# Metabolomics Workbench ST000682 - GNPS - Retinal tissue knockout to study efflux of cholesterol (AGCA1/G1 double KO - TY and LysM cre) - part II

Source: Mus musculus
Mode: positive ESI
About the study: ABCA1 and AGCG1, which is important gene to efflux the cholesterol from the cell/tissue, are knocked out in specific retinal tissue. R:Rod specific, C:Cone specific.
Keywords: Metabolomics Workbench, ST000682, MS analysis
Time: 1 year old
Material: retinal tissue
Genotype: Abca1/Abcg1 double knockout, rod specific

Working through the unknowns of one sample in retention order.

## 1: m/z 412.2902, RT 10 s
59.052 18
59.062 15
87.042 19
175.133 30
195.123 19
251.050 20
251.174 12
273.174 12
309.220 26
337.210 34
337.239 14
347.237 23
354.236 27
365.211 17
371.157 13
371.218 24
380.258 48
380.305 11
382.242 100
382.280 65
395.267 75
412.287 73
Mass differences fit CH2O to 382.280. No confident formula. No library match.

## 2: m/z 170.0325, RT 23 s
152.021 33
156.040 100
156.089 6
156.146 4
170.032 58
Best ion formula, uncertain: C4H9KN3O2+. This ion alone may not settle the call.

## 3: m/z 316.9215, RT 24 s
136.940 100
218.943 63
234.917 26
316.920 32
Likely salt cluster ion: C4H9O8PNaK2+.

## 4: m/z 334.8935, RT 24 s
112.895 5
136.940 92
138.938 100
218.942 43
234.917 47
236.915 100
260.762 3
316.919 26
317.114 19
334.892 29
Reads as inorganic or metal-containing ion.

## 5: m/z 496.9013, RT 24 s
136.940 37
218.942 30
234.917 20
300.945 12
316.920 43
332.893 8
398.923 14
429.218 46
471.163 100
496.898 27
Reads as inorganic or metal-containing ion.

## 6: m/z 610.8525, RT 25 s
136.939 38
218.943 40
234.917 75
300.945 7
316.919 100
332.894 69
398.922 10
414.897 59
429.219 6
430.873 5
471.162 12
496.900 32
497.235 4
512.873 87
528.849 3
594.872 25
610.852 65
Reads as inorganic or metal-containing ion.

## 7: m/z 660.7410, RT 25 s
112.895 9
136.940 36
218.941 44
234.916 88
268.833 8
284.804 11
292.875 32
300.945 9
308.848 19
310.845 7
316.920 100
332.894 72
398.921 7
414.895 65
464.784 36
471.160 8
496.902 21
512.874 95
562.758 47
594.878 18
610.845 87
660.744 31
Reads as inorganic or metal-containing ion.

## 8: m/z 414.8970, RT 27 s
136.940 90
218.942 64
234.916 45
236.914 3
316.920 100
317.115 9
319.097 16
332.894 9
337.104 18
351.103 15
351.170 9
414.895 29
Reads as inorganic or metal-containing ion.

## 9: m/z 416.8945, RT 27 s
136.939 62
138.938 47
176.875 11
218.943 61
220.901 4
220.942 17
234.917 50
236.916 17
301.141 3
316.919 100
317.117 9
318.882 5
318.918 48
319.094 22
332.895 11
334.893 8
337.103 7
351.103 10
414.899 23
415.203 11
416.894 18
Reads as inorganic or metal-containing ion.

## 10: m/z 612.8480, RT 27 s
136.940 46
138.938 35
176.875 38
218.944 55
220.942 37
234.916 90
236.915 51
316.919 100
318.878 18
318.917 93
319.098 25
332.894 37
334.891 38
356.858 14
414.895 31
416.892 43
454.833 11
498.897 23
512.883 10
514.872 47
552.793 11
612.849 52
Reads as inorganic or metal-containing ion.

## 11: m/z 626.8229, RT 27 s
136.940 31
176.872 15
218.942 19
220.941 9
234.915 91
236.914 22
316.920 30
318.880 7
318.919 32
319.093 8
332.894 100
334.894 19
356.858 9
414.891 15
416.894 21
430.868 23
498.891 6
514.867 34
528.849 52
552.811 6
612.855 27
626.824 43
Reads as inorganic or metal-containing ion. A better scan would help confirm this.

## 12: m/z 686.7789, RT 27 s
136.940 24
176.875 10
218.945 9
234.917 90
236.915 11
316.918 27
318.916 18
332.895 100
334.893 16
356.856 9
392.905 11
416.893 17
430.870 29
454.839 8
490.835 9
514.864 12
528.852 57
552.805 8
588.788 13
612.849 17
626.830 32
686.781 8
Reads as inorganic or metal-containing ion.

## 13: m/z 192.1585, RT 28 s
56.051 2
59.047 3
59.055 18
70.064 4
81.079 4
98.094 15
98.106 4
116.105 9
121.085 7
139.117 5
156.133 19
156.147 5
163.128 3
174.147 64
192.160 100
Best ion formula, uncertain: C9H22NO3+. The call may need more than this one scan.

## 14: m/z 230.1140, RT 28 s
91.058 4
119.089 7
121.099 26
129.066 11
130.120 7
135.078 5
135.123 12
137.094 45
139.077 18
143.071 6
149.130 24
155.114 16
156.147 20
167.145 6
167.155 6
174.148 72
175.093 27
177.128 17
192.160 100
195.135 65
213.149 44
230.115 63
By mass alone: 129.066 C5H9N2O2+. No confident formula. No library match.

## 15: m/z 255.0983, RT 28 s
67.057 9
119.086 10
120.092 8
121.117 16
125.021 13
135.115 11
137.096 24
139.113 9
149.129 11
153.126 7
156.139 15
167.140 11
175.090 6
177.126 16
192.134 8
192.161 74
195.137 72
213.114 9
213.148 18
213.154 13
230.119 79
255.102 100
By mass alone: 119.086 C9H11+. No confident formula. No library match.

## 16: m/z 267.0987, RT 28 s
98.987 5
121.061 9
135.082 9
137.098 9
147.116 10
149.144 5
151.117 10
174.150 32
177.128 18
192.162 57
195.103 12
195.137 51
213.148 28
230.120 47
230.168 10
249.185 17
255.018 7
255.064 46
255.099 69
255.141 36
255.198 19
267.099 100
By mass alone: 147.116 C11H15+. No confident formula. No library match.

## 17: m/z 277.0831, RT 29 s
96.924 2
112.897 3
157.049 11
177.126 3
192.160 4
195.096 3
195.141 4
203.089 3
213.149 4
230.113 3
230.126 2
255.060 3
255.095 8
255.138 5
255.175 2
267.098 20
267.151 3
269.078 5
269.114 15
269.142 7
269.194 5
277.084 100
No confident formula. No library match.

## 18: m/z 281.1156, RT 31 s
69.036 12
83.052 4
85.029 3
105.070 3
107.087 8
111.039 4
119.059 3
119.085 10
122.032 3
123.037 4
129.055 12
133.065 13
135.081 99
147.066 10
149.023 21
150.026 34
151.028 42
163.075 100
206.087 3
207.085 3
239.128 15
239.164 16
By mass alone: 135.081 C9H11O+, 129.055 C6H9O3+, 119.085 C9H11+. No confident formula. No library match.

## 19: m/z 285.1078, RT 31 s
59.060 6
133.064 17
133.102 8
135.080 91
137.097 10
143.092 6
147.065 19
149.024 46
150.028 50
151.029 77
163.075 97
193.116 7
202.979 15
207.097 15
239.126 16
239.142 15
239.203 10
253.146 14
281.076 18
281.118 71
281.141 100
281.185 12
By mass alone: 143.092 C5H11N4O+, 59.060 C2H7N2+. No confident formula. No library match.

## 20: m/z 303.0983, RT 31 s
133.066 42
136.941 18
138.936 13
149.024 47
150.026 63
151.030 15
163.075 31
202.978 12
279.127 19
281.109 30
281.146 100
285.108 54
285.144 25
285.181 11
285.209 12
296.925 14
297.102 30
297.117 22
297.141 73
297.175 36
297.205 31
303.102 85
No confident formula. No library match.

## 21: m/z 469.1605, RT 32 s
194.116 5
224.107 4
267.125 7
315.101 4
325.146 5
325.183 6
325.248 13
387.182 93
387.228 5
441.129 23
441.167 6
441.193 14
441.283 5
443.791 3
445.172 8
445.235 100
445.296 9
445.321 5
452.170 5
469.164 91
Best ion formula, uncertain: C24H30KO7+. This ion alone may not settle the call.

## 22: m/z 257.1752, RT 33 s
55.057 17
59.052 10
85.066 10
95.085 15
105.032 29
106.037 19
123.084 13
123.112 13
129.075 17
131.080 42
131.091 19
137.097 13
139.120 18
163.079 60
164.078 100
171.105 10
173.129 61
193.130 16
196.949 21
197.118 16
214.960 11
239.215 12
Best ion formula, uncertain: C14H25O4+. The call may need more than this one scan. Much of the strong signal is not assigned to this ion.
